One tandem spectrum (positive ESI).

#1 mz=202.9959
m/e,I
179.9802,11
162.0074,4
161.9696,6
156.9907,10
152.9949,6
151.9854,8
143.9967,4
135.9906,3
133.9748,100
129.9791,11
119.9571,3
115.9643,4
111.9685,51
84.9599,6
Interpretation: Likely inorganic or metal-containing ion. Estimated probability 0.80. Retention time: 14.1 min.

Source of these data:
Acquired on: Q Exactive
Study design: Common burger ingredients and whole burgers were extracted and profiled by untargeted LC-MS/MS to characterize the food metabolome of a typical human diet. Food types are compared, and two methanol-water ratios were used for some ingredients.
This injection: method: reverse phase C18, positive ESI, Q Exactive; material: Pickles; extract: methanol-water 1:1
Project: Burger ingredients common human diet
